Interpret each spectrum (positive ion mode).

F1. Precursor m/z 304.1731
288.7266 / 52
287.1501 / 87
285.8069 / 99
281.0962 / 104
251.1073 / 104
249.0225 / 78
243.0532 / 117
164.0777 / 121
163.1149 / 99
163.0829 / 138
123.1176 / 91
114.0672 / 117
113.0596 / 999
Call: Tentative formulas, best first: C14H26NO6+, score 0.35. Fragments with one fitting formula: 123.1176 C9H15+. Retention 5.8 min.

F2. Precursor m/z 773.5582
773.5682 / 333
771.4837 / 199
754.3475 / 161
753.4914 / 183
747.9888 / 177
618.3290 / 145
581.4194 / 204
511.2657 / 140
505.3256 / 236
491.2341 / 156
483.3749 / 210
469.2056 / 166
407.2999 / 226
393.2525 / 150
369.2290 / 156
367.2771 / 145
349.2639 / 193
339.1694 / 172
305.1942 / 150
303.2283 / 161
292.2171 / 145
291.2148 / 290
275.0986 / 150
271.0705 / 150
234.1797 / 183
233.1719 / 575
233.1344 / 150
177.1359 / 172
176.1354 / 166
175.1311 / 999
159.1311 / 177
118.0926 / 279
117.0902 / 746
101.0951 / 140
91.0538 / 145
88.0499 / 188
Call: Best ion formula, uncertain: C39H81O14+. A better scan would help confirm this. Retention 5.8 min.

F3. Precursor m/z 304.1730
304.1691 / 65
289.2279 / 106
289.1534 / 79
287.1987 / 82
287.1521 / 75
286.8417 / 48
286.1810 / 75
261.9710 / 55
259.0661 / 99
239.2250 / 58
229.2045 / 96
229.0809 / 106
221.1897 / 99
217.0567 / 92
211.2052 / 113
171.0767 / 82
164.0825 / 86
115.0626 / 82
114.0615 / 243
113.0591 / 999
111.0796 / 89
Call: Likely formula C14H22O6 ([M+NH4]+, ion C14H26NO6+). A better scan would help confirm this. Estimated probability 0.85. Retention 5.8 min.
Fragment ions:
- 111.0796 C7H11O+
- 113.0591 C6H9O2+
- 287.1521 C14H23O6+
Ranked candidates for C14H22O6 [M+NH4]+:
- C=C(C)C(=O)OCCOCCOCCOC(=O)C(=C)C, p=40%
- CC=CC(=O)OCCOCCOCCOC(=O)C=CC, p=3%
- something else, p=57%

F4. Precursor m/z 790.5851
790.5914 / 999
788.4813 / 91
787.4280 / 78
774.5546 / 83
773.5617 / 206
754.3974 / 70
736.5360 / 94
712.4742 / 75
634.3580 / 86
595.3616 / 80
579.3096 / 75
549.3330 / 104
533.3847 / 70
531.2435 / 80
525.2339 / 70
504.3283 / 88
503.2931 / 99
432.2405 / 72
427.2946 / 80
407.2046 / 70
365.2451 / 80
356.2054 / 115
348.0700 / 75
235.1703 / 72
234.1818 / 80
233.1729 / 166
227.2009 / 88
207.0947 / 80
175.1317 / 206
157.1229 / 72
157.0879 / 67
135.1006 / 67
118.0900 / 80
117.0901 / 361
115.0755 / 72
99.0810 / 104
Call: Best ion formula, uncertain: C39H84NO14+. Another ion of the same compound would help confirm this. Estimated probability 0.58. Retention 5.8 min.
Fragment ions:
- 99.0810 C6H11O+
- 115.0755 C6H11O2+
- 117.0901 C6H13O2+
- 135.1006 C6H15O3+
- 157.1229 C9H17O2+
- 175.1317 C9H19O3+
- 227.2009 C14H27O2+
- 233.1729 C12H25O4+
- 235.1703 C15H23O2+
- 356.2054 C18H30NO6+
- 365.2451 C25H33O2+
- 773.5617 C39H81O14+
- 774.5546 C38H80NO14+
- 790.5914 C39H84NO14+ precursor

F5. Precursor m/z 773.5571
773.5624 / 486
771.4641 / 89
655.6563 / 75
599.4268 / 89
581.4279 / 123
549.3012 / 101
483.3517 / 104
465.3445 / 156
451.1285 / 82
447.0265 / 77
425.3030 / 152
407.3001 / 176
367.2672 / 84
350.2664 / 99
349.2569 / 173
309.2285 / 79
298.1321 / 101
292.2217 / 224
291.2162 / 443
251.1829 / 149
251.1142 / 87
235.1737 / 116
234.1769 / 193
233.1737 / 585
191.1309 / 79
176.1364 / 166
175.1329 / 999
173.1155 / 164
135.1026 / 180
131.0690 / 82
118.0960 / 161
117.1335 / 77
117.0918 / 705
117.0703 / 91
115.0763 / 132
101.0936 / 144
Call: [M+H]+ of C39H80O14; best candidate, uncertain: CC(O)COC(C)COC(C)COC(C)COC(C)COC(C)COC(C)COC(C)COC(C)COC(C)COC(C)COC(C)COC(C)CO. Estimated probability 0.64. Retention 5.8 min.
Fragment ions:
- 115.0763 C6H11O2+
- 117.0703 C9H9+
- 117.0918 C6H13O2+
- 131.0690 C6H11O3+
- 135.1026 C6H15O3+
- 173.1155 C9H17O3+
- 175.1329 C9H19O3+
- 233.1737 C12H25O4+
- 251.1142 C10H19O7+
- 251.1829 C12H27O5+
- 291.2162 C15H31O5+
- 309.2285 C15H33O6+
- 407.3001 C21H43O7+
- 425.3030 C28H41O3+
- 465.3445 C24H49O8+
- 483.3517 C24H51O9+
- 581.4279 C30H61O10+
- 773.5624 C39H81O14+ precursor
Ranked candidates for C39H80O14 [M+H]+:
- CC(O)COC(C)COC(C)COC(C)COC(C)COC(C)COC(C)COC(C)COC(C)COC(C)COC(C)COC(C)COC(C)CO, p=64%
- something else, p=36%

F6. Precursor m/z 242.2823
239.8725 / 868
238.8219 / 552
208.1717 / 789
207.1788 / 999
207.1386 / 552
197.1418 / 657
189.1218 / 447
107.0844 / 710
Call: Best ion formula, uncertain: C16H36N+. A better scan would help confirm this. Retention 5.9 min.

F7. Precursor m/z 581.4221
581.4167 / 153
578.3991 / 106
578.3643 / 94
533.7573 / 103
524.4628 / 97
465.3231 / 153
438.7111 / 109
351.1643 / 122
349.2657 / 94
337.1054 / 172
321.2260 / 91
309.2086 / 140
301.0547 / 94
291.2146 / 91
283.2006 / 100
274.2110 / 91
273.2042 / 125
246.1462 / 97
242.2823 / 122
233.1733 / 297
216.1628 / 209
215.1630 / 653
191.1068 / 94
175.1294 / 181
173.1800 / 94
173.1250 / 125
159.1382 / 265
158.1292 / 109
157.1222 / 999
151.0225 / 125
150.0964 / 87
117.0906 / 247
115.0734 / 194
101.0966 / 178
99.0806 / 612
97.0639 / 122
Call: Likely formula C30H60O10 ([M+H]+, ion C30H61O10+). Class: Organooxygen compounds. A better scan would help confirm this. Estimated probability 0.77. Retention 5.9 min.
Fragment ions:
- 97.0639 C6H9O+
- 99.0806 C6H11O+
- 101.0966 C6H13O+
- 117.0906 C6H13O2+
- 151.0225 C4H7O6+
- 157.1222 C9H17O2+
- 159.1382 C9H19O2+
- 191.1068 C12H15O2+
- 215.1630 C12H23O3+
- 233.1733 C12H25O4+
- 273.2042 C15H29O4+
- 291.2146 C15H31O5+
- 309.2086 C18H29O4+
- 321.2260 C16H33O6+
- 465.3231 C27H45O6+
Ranked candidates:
- C=CCOCC(C)OCC(C)OCC(C)OCC(C)OCC(C)OCC(C)OCC(C)OCC(C)OCC(C)O as [M+H]+ (in silico), p=11%
- C=CCOC(C)COC(C)COC(C)COC(C)COC(C)COC(C)COC(C)COC(C)COC(C)CO as [M+H]+ (in silico), p=4%
- PPG (10), CC(O)COC(C)COC(C)COC(C)COC(C)COC(C)COC(C)COC(C)COC(C)COC(C)CO as [M+H-H2O]+, p=3%
- something else, p=82%

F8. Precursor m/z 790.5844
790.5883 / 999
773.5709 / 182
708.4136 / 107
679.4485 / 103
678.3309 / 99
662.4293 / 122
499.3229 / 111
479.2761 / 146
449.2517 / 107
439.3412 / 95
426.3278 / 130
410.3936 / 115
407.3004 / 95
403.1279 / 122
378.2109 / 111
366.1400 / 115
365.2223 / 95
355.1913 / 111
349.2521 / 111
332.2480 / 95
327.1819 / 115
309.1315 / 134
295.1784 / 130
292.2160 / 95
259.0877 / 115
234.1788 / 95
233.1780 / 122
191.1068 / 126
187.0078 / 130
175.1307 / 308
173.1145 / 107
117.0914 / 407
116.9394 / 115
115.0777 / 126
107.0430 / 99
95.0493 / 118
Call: Best ion formula, uncertain: C39H84NO14+. Another ion of the same compound would help confirm this. Estimated probability 0.60. Retention 5.9 min.
Fragment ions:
- 95.0493 C6H7O+
- 117.0914 C6H13O2+
- 187.0078 C3H7O9+
- 191.1068 C12H15O2+
- 309.1315 C16H21O6+
- 327.1819 C17H27O6+
- 349.2521 C25H33O+
- 355.1913 C22H27O4+
- 365.2223 C28H29+
- 366.1400 C14H24NO10+
- 407.3004 C21H43O7+
- 662.4293 C30H64NO14+
- 773.5709 C39H81O14+
- 790.5883 C39H84NO14+ precursor

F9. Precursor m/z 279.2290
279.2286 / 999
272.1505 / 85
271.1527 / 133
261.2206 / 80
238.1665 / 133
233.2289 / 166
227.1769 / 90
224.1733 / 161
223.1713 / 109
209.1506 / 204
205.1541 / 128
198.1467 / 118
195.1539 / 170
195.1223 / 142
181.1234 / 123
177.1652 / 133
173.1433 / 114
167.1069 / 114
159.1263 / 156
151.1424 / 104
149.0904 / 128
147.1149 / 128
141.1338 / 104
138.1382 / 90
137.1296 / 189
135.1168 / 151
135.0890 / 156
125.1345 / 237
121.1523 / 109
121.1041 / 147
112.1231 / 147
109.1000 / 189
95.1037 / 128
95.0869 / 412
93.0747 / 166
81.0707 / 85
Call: Ion formula C18H31O2+; adduct and structure open. A better scan would help confirm this. Much of the strong signal is not assigned to this ion. Retention 5.9 min.

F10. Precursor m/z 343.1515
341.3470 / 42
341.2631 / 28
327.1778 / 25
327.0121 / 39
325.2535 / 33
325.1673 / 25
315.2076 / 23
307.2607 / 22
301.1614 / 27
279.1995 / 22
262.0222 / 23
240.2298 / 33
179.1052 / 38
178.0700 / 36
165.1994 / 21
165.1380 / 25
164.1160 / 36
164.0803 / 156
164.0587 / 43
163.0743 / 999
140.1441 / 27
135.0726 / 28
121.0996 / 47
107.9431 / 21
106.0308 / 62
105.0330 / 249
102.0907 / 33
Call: Likely Di(propylene glycol) dibenzoate, CC(COCC(C)OC(=O)c1ccccc1)OC(=O)c1ccccc1 or a close isomer (C20H22O5, [M+H]+). A better scan would help confirm this. Estimated probability 0.70. Retention 5.9 min.
Fragment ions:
- 105.0330 C7H5O+
- 121.0996 C9H13+
- 163.0743 C10H11O2+
Ranked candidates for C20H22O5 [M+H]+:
- Di(propylene glycol) dibenzoate, CC(COCC(C)OC(=O)c1ccccc1)OC(=O)c1ccccc1, p=38%
- 2-(2-benzoyloxypropoxy)propyl benzoate, CC(COC(=O)c1ccccc1)OCC(C)OC(=O)c1ccccc1, p=5%
- 3-(3-benzoyloxypropoxy)propyl benzoate, O=C(OCCCOCCCOC(=O)c1ccccc1)c1ccccc1, p=4%
- something else, p=53%

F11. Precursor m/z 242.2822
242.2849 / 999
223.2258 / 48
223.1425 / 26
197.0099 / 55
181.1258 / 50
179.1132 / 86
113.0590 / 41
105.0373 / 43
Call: Best ion formula, uncertain: C16H36N+. A better scan would help confirm this. Retention 5.9 min.

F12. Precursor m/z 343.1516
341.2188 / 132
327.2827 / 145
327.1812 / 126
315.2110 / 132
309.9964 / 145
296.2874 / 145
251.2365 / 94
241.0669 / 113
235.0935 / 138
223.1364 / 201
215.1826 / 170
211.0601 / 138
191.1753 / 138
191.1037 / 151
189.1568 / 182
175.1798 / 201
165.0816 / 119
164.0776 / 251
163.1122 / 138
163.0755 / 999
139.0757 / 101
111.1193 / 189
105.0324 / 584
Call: [M+H]+ of C20H22O5; best candidate, uncertain: Di(propylene glycol) dibenzoate, CC(COCC(C)OC(=O)c1ccccc1)OC(=O)c1ccccc1. Much of the strong signal is not assigned to this ion. Retention 6.0 min.

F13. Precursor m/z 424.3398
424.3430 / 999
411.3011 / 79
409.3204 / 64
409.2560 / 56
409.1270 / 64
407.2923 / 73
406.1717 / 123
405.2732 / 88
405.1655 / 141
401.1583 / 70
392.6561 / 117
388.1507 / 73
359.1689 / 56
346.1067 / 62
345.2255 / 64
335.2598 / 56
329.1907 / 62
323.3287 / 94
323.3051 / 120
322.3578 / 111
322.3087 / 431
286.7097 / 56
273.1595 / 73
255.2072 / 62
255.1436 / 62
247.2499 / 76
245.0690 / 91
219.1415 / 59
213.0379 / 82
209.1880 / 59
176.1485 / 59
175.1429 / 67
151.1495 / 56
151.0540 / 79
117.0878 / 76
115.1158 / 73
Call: Fragments with one fitting formula: 151.1495 C11H19+. Retention 6.0 min.

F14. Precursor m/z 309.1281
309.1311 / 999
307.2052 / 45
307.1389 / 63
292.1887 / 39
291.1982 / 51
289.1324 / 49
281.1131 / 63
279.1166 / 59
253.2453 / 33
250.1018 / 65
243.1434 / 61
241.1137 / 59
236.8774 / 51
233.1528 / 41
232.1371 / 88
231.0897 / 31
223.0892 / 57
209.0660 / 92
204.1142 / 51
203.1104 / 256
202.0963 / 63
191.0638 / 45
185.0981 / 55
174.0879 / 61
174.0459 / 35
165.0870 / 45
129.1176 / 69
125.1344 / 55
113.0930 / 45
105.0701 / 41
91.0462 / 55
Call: Best ion formula, uncertain: C14H22NaO6+. Another ion of the same compound would help confirm this. Retention 6.0 min.

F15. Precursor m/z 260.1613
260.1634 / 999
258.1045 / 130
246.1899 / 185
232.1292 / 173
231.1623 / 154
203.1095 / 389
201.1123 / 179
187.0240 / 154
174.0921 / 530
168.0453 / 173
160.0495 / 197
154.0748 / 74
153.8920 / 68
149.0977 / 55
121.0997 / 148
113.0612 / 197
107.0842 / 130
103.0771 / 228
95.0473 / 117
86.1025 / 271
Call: Neutral losses: C2H4 to 232.1292. Fragments with one fitting formula: 103.0771 C5H11O2+. Retention 6.0 min.

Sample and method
Source: Homo sapiens
Instrument: maXis
Preparation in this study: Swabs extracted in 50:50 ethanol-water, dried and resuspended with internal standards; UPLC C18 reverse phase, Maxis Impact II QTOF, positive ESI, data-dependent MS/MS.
Clinical group: healthy
Material: skin swab, armpit
Method: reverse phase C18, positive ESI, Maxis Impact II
Time: Week 3
Data set: Lululemon clothes study
Keywords: clothes, beauty
Repository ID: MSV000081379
